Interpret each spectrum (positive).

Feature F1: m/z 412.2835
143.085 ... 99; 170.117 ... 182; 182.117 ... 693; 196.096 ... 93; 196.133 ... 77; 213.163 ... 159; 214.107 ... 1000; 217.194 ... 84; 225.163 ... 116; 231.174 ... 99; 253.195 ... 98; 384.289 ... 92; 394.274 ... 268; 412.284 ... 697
The ion is C26H38NO3+. (p = 0.99). Eluted at 361 s.
Annotated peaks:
  m/z 412.284 C26H38NO3+ (precursor)
  m/z 394.274 C26H36NO2+ (H2O lost)
  m/z 384.289 C25H38NO2+ (CO lost)
  m/z 253.195 C19H25+
  m/z 231.174 C16H23O+
  m/z 225.163 C17H21+
  m/z 217.194 C16H25+
  m/z 213.163 C16H21+
  m/z 196.133 C11H18NO2+
  m/z 196.096 C10H14NO3+
  m/z 182.117 C10H16NO2+
  m/z 170.117 C9H16NO2+
  m/z 143.085 C11H11+

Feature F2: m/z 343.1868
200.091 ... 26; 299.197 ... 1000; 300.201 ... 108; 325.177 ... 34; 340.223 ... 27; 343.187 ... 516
Ion C19H28NaO4+, likely [M+Na]+ of C19H28O4; structure open. (p = 0.78). Eluted at 366 s.
Annotated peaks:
  m/z 343.187 C19H28NaO4+ (precursor)
  m/z 299.197 C18H28NaO2+ (CO2 lost)

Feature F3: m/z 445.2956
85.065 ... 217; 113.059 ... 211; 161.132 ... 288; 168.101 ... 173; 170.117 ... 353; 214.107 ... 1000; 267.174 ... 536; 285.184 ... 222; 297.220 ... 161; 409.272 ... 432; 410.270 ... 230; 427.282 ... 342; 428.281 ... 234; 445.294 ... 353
Best ion formula, uncertain: C27H41O5+. A better scan would help confirm this. (p = 0.75). Eluted at 343 s.
Annotated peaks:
  m/z 445.294 C27H41O5+ (precursor)
  m/z 427.282 C27H39O4+ (H2O lost)
  m/z 409.272 C27H37O3+ (2 H2O lost)
  m/z 297.220 C21H29O+
  m/z 285.184 C19H25O2+
  m/z 267.174 C19H23O+
  m/z 161.132 C12H17+
  m/z 113.059 C6H9O2+
  m/z 85.065 C5H9O+

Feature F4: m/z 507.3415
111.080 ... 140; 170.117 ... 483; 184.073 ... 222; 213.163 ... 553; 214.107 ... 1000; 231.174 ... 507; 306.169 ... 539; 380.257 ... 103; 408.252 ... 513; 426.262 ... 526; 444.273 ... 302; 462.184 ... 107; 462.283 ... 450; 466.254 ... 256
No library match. Formula candidates: C28H47N2O6+ (score 0.68, explains 86%). If C28H47N2O6+: fragment formulas: 462.283 C26H40NO6+, 444.273 C26H38NO5+, 426.262 C26H36NO4+, 408.252 C26H34NO3+, 380.257 C25H34NO2+, 306.169 C17H24NO4+, 231.174 C16H23O+, 214.107 C10H16NO4+, 213.163 C16H21+, 170.117 C9H16NO2+, 111.080 C7H11O+. Losses from the precursor: C2H7N to 462.283. Eluted at 373 s.

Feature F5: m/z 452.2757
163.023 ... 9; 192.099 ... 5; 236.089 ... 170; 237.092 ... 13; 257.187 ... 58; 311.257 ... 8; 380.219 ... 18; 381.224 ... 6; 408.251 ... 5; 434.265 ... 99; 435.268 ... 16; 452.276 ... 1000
Tentatively Antibiotic PF 1052, CCC(C)C1C(=O)C(=C(O)C2C3C(C)CC(C)CC3C=CC2C2(C)OC2C)C(=O)N1C or a related isomer (C26H39NO4, [M+Na]+). (p = 0.54). Eluted at 359 s.
Structure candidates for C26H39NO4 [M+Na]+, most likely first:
  Antibiotic PF 1052, CCC(C)C1C(=O)C(=C(O)C2C3C(C)CC(C)CC3C=CC2C2(C)OC2C)C(=O)N1C 0.54
  C=C(C(C)O)C1C=CC2CC(C)CC(C)C2C1C(O)=C1C(=O)C(C(C)CC)N(C)C1=O 0.04
  Trichobotrysin A, CCC(C)C1C(=O)C(=C(O)C2C3C(C)CCCC3C=C(C)C2C2(C)OC2C)C(=O)N1C 0.04
  something else 0.38
Annotated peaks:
  m/z 452.276 C26H39NNaO4+ (precursor)
  m/z 434.265 C26H37NNaO3+ (H2O lost)
  m/z 380.219 C22H31NNaO3+ (C4H8O lost)
  m/z 311.257 C19H35O3+
  m/z 257.187 C16H26NaO+
  m/z 236.089 C10H15NNaO4+

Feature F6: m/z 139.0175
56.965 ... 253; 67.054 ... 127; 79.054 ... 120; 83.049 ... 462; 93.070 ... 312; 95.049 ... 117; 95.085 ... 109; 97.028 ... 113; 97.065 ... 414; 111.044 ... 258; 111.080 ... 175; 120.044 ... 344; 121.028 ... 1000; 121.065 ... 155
Likely calcium adduct ion: CaC4H7N2O+. A better scan would help confirm this. (p = 0.77). Eluted at 349 s.

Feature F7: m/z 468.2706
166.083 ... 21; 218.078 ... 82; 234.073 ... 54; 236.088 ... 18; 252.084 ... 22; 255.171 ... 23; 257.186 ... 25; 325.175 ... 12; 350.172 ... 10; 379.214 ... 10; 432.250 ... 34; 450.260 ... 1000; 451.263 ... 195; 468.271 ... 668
Ion C26H39NNaO5+, likely [M+Na]+ of C26H39NO5; structure open. (p = 0.88). Eluted at 358 s.
Annotated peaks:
  m/z 468.271 C26H39NNaO5+ (precursor)
  m/z 450.260 C26H37NNaO4+ (H2O lost)
  m/z 234.073 C10H13NNaO4+
  m/z 218.078 C10H13NNaO3+

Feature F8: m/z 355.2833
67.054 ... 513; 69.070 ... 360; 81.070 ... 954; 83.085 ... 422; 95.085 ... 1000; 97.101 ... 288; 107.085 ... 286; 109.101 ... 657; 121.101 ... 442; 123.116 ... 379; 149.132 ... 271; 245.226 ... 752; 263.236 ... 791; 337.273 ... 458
Ion C21H39O4+, likely [M+H]+ of C21H38O4; structure open. (p = 0.97). Eluted at 372 s.
Annotated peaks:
  m/z 337.273 C21H37O3+ (H2O lost)
  m/z 263.236 C18H31O+ (C3H8O3 lost)
  m/z 245.226 C18H29+
  m/z 149.132 C11H17+
  m/z 123.116 C9H15+
  m/z 121.101 C9H13+
  m/z 109.101 C8H13+
  m/z 107.085 C8H11+
  m/z 97.101 C7H13+
  m/z 95.085 C7H11+
  m/z 83.085 C6H11+
  m/z 81.070 C6H9+
  m/z 69.070 C5H9+
  m/z 67.054 C5H7+

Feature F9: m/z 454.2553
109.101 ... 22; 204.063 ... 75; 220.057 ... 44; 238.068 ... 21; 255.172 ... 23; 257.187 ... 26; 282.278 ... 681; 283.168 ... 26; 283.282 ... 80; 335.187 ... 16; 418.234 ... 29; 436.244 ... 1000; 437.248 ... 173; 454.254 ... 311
Best ion formula, uncertain: C25H37NNaO5+. This ion alone may not settle the call. (p = 0.82). Eluted at 364 s.
Annotated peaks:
  m/z 454.254 C25H37NNaO5+ (precursor)
  m/z 436.244 C25H35NNaO4+ (H2O lost)
  m/z 220.057 C9H11NNaO4+
  m/z 204.063 C9H11NNaO3+

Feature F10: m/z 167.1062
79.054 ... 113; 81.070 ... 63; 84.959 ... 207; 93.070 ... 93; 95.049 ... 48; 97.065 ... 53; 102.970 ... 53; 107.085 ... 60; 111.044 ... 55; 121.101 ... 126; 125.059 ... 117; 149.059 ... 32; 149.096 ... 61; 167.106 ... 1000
Ion C10H15O2+, likely [M+H]+ of C10H14O2; structure open. (p = 0.75). Eluted at 349 s.
Structure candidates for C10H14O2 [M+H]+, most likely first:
  Perillic acid, C=C(C)C1CC=C(C(=O)O)CC1 0.20
  myrtenic acid, CC1(C)C2CC=C(C(=O)O)C1C2 0.06
  something else 0.74
Annotated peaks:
  m/z 167.106 C10H15O2+ (precursor)
  m/z 149.096 C10H13O+ (H2O lost)
  m/z 125.059 C7H9O2+ (C3H6 lost)
  m/z 121.101 C9H13+ (CH2O2 lost)
  m/z 111.044 C6H7O2+ (C4H8 lost)
  m/z 107.085 C8H11+ (C2H4O2 lost)
  m/z 97.065 C6H9O+ (C4H6O lost)
  m/z 95.049 C6H7O+ (C4H8O lost)
  m/z 93.070 C7H9+ (C3H6O2 lost)
  m/z 81.070 C6H9+ (C4H6O2 lost)
  m/z 79.054 C6H7+ (C4H8O2 lost)

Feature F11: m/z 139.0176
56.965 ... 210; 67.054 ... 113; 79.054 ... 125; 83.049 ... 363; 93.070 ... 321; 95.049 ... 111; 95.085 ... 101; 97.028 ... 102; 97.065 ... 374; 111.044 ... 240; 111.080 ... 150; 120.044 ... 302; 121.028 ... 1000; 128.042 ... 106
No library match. Formula: undetermined. Eluted at 360 s.

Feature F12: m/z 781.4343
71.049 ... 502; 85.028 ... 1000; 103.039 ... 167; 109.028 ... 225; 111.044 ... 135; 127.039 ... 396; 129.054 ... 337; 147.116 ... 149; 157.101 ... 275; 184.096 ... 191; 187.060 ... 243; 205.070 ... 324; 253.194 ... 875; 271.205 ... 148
Ion C41H65O14+, likely [M+H]+ of C41H64O14; structure open. (p = 0.81). Eluted at 344 s.
Annotated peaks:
  m/z 271.205 C19H27O+
  m/z 253.194 C19H25+
  m/z 205.070 C8H13O6+
  m/z 187.060 C8H11O5+
  m/z 157.101 C12H13+
  m/z 147.116 C11H15+
  m/z 129.054 C6H9O3+
  m/z 127.039 C6H7O3+
  m/z 111.044 C6H7O2+
  m/z 109.028 C6H5O2+
  m/z 103.039 C4H7O3+
  m/z 85.028 C4H5O2+
  m/z 71.049 C4H7O+

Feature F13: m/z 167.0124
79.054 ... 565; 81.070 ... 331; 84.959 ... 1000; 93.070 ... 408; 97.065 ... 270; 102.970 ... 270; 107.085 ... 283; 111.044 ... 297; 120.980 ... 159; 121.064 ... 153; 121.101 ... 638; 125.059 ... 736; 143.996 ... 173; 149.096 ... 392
Likely calcium adduct ion: CaC5H7N2O2+. A better scan would help confirm this. (p = 0.84). Eluted at 374 s.

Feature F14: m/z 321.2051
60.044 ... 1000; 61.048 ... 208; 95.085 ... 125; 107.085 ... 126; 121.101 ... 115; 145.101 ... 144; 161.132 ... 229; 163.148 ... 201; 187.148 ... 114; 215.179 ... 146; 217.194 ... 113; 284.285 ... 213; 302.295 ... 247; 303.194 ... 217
Best ion formula, uncertain: C19H29O4+. Eluted at 356 s.

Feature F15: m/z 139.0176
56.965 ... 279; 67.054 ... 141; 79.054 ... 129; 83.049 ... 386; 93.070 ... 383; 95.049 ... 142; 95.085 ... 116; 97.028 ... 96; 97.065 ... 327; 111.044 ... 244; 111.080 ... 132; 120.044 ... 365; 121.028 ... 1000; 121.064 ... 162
Likely calcium adduct ion: CaC4H7N2O+. A better scan would help confirm this. (p = 0.77). Eluted at 337 s.

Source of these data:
Organism or sample type: Alternaria
MS platform: Q Exactive
Preparation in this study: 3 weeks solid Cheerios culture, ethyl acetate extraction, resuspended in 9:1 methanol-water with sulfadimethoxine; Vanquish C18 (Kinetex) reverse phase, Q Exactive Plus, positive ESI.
Run details: extract: ethyl acetate; time: 3 weeks; method: C18 reverse phase, positive ESI, Q Exactive; material: fungal culture extract
Study: Chemical and Genetic Fungal Diversity
Repository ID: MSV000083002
